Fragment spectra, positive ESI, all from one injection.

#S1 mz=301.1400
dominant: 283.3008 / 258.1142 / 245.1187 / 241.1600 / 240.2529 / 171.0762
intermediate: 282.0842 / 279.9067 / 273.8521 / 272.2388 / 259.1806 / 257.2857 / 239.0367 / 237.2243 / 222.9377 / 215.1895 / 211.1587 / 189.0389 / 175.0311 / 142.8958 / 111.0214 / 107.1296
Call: Best ion formula, uncertain: C16H22NaO4+. This scan alone may not settle the call. Retention time: 23.9 min.

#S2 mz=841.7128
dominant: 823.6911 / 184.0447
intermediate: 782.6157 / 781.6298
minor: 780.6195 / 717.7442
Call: Ion formula C49H98N2O6P+; adduct and structure open. This scan alone may not settle the call. Retention time: 23.9 min.

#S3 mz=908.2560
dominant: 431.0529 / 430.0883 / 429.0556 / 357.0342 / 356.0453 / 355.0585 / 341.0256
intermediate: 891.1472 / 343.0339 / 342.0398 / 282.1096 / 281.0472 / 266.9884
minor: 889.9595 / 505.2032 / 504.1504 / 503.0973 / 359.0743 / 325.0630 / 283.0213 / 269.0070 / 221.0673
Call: Likely siloxane background ion. This scan alone may not settle the call. Confidence 0.93. Retention time: 24.0 min.

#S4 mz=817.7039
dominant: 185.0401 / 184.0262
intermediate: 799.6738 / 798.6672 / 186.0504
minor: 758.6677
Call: Best ion formula, uncertain: C47H96N2O6P+. What was isolated is the M+2 isotope of that ion. Retention time: 24.1 min.

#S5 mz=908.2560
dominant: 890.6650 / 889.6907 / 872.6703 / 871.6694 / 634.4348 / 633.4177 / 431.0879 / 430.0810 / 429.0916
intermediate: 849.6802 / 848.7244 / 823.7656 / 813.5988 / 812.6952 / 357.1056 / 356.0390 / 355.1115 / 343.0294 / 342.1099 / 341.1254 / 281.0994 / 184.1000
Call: Likely siloxane background ion. This scan alone may not settle the call. Confidence 0.93. Retention time: 24.2 min.

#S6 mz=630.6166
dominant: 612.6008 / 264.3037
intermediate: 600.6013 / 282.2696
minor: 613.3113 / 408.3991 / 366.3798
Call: Best ion formula, uncertain: C42H80NO2+. Retention time: 24.3 min.

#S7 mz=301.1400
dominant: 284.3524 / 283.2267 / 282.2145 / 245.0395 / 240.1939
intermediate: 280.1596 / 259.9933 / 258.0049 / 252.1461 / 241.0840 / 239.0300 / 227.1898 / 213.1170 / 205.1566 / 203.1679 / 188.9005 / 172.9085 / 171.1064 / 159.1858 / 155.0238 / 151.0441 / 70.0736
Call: Best ion formula, uncertain: C16H22NaO4+. This scan alone may not settle the call. Retention time: 24.4 min.

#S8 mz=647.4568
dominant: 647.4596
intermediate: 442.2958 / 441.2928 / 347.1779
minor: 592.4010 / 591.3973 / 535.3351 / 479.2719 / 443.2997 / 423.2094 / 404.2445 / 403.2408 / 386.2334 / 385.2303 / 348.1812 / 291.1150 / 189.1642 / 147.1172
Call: Precursor loses C4H8 to 591.3973. Low-mass fragments fit 147.1172 C11H15+. No formula scored well. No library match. Retention time: 24.4 min.

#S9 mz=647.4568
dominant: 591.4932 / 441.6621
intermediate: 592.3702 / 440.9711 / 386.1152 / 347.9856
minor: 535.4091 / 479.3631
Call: Ion formula C42H64O3P+; adduct and structure open. This scan alone may not settle the call. Much of the strong signal is not assigned to this ion. Retention time: 24.4 min.

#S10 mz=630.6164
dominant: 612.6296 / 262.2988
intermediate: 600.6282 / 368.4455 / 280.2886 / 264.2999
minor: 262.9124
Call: Ion formula C42H80NO2+; adduct and structure open. This scan alone may not settle the call. Much of the strong signal is not assigned to this ion. Retention time: 24.5 min.

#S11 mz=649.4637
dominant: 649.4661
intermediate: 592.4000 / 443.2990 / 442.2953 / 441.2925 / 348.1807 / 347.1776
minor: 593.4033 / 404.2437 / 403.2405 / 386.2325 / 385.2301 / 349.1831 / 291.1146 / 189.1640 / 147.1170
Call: Best ion formula, uncertain: C42H64O3P+. What was isolated is the M+2 isotope of that ion. Retention time: 24.5 min.

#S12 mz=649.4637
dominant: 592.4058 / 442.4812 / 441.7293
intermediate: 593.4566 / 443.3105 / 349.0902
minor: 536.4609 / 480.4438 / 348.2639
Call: Best ion formula, uncertain: C42H64O3P+. What was isolated is the M+2 isotope of that ion. Retention time: 24.5 min.

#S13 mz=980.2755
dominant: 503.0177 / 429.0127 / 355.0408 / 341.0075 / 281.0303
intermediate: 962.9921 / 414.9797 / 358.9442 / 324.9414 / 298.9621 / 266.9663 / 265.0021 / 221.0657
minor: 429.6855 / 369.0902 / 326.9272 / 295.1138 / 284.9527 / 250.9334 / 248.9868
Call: Likely siloxane background ion. This scan alone may not settle the call. Confidence 0.93. Retention time: 24.5 min.

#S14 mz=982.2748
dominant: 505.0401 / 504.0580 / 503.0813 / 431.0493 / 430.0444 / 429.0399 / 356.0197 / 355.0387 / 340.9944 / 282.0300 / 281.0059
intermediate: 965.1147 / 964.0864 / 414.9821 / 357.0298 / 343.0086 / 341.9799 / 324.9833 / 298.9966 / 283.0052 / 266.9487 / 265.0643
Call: Likely siloxane background ion. This scan alone may not settle the call. Confidence 0.93. Retention time: 24.5 min.

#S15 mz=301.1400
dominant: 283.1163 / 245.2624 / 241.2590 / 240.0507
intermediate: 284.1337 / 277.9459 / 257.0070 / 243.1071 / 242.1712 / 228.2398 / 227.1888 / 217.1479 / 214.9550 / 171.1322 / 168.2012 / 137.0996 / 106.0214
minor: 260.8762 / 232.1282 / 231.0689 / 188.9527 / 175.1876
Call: Best ion formula, uncertain: C16H22NaO4+. This scan alone may not settle the call. Retention time: 24.7 min.

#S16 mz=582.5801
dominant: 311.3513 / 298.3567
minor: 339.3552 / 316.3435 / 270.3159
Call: Ion formula C37H76NO3+; adduct and structure open. This scan alone may not settle the call. Retention time: 24.8 min.

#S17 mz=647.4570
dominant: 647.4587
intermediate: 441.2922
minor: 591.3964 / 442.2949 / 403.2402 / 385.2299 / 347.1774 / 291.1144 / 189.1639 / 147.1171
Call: Precursor loses C4H8 to 591.3964. [M+H]+ of C42H63O3P; best candidate, uncertain: Irgafos 168, CC(C)(C)c1ccc(OP(Oc2ccc(C(C)(C)C)cc2C(C)(C)C)Oc2ccc(C(C)(C)C)cc2C(C)(C)C)c(C(C)(C)C)c1. Confidence 0.61. Retention time: 24.8 min.
Ranked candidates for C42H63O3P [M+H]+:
- Irgafos 168, CC(C)(C)c1ccc(OP(Oc2ccc(C(C)(C)C)cc2C(C)(C)C)Oc2ccc(C(C)(C)C)cc2C(C)(C)C)c(C(C)(C)C)c1: 0.61
- tris(3,5-ditert-butylphenyl) phosphite, CC(C)(C)c1cc(OP(Oc2cc(C(C)(C)C)cc(C(C)(C)C)c2)Oc2cc(C(C)(C)C)cc(C(C)(C)C)c2)cc(C(C)(C)C)c1: 0.07
- other: 0.32

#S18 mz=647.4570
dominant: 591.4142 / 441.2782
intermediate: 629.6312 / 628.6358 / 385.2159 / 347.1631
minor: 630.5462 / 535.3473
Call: Ion formula C42H64O3P+; adduct and structure open. This scan alone may not settle the call. Retention time: 24.8 min.

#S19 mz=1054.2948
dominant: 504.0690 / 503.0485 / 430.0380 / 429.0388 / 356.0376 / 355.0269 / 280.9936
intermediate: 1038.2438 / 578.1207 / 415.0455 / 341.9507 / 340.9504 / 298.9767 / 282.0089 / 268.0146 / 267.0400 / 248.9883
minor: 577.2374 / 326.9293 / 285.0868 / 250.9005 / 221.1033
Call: Likely siloxane background ion. This scan alone may not settle the call. Confidence 0.93. Retention time: 24.9 min.

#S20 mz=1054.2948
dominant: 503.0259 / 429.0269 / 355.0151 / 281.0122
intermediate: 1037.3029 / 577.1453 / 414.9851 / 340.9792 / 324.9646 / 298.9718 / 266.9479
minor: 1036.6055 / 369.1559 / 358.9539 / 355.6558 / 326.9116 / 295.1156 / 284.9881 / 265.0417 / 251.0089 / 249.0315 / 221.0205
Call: Likely siloxane background ion. This scan alone may not settle the call. Confidence 0.93. Retention time: 24.9 min.

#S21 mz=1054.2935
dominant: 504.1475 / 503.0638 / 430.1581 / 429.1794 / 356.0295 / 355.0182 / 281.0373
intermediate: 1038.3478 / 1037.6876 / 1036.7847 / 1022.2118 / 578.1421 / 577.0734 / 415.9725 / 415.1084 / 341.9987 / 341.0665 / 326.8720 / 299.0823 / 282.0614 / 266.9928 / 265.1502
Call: Likely siloxane background ion. This scan alone may not settle the call. Confidence 0.93. Retention time: 25.1 min.

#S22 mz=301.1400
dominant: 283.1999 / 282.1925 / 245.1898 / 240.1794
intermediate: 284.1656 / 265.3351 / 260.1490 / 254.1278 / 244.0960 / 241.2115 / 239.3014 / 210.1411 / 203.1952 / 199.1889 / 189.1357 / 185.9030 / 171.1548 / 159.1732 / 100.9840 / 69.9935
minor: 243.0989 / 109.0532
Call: Ion formula C16H22NaO4+; adduct and structure open. Another ion of the same compound would help confirm this. Retention time: 25.2 min.

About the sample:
Species: Homo sapiens
Material: plasma
Extract: modified Folch chloroform/methanol
Method: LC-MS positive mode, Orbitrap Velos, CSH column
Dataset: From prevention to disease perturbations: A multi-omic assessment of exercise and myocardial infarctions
